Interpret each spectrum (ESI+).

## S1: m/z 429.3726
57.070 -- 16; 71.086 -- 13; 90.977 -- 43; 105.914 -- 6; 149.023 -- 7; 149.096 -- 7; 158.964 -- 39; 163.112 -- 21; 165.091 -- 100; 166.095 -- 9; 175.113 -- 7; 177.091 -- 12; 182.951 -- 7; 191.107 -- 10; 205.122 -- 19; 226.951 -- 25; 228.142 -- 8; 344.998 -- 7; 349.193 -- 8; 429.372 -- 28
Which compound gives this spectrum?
Ion C29H49O2+, likely [M+H]+ of C29H48O2; structure open. Class: Prenol lipids. Retention time: 483 s.
Chance of each structure: Cc1c(C)c2c(c(C)c1O)CCC(C)(C=CCC(C)CCCC(C)CCCC(C)C)O2 as [M+H]+ (13%); Cc1c(C)c2c(c(C)c1O)CCC(C)(CCCC(C)CCCC(C)CCCC(C)(C)O)O2 as [M+H-H2O]+ (7%); 13-hydroxy-alpha-tocopherol, Cc1c(C)c2c(c(C)c1O)CCC(C)(CCCC(C)CCCC(C)CCCC(C)CO)O2 as [M+H-H2O]+ (4%); not listed (76%)
Peaks: 429.372: C29H49O2+ (precursor); 205.122: C13H17O2+; 191.107: C12H15O2+; 177.091: C11H13O2+; 175.113: C12H15O+; 165.091: C10H13O2+; 163.112: C11H15O+; 149.096: C10H13O+; 71.086: C5H11+; 57.070: C4H9+

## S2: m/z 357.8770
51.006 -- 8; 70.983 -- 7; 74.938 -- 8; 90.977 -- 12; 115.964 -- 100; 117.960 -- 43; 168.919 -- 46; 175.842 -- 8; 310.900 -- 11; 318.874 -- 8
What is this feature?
Reads as inorganic or metal-containing ion. Retention time: 502 s.

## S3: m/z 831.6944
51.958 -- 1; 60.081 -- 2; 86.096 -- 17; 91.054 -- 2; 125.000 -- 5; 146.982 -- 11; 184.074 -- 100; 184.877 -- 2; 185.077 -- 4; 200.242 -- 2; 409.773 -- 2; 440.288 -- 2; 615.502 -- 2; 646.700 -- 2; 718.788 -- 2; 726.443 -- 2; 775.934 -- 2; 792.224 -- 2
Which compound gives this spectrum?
Best ion formula, uncertain: C47H96N2O7P+. Another ion of the same compound would help confirm this. Retention time: 373 s.
Peaks: 184.074: C5H15NO4P+; 125.000: C2H6O4P+; 86.096: C5H12N+

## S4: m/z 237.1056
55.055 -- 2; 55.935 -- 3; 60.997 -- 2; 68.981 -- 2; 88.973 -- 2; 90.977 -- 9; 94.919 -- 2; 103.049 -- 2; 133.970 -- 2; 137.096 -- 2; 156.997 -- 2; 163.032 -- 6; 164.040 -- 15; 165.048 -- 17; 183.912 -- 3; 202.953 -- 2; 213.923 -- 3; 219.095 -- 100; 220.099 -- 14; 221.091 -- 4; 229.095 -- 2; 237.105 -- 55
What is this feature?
Precursor loses H2O to 219.095. Formula candidates: C12H17N2OS+ 0.90. If right, neutral C12H16N2OS, [M+H]+. Under C12H17N2OS+: assigned ions: 219.095 C12H15N2S+, 165.048 C8H9N2S+, 163.032 C8H7N2S+. Retention time: 156 s.

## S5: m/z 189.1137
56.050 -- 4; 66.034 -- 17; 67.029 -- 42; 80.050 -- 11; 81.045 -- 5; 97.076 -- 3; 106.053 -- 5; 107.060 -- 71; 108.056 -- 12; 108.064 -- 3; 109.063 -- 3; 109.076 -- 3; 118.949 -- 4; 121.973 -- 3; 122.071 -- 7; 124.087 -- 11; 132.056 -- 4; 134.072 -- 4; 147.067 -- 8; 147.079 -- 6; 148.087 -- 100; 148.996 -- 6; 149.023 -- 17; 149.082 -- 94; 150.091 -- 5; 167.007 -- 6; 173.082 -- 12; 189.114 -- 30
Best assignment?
Best ion formula, uncertain: C10H13N4+. Retention time: 445 s.
Peaks: 189.114: C10H13N4+ (precursor); 173.082: C9H9N4+; 149.082: C7H9N4+; 148.087: C8H10N3+; 147.067: C7H7N4+; 134.072: C7H8N3+; 124.087: C6H10N3+; 122.071: C6H8N3+; 108.056: C5H6N3+; 107.060: C6H7N2+; 81.045: C4H5N2+; 80.050: C5H6N+; 67.029: C3H3N2+; 66.034: C4H4N+

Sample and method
Source: Mus sp.
MS platform: Q Exactive
Material: small intestine lumen contents
Project: Mice GI lumen contents
